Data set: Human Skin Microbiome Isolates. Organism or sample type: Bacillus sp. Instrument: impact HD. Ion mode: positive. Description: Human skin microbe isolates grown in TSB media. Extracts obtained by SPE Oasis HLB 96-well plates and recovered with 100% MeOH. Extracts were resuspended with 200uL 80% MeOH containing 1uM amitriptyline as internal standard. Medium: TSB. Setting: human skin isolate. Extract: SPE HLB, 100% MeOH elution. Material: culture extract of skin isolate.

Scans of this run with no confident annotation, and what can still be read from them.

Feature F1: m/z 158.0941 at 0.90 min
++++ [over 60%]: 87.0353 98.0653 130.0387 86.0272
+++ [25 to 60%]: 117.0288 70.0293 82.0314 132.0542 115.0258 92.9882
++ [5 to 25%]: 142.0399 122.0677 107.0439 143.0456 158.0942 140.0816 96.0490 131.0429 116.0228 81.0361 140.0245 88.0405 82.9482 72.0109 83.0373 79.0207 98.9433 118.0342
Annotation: Low-mass fragments fit 140.0816 C6H10N3O+, 70.0293 C3H4NO+.

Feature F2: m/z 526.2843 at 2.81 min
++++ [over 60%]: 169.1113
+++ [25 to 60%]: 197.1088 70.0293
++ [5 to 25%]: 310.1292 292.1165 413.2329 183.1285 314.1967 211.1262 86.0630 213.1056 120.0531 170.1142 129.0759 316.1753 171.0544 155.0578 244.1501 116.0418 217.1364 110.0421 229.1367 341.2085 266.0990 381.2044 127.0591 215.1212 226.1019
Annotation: Low-mass fragments fit 70.0293 C3H4NO+.

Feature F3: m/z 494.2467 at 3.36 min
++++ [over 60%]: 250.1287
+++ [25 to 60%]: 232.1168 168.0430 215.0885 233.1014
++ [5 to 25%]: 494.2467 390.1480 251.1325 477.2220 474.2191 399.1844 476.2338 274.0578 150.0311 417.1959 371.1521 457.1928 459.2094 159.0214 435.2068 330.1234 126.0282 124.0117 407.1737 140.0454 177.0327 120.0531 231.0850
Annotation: Losses from the precursor: H2O + NH3 to 459.2094. Low-mass fragments fit 140.0454 C5H6N3O2+.
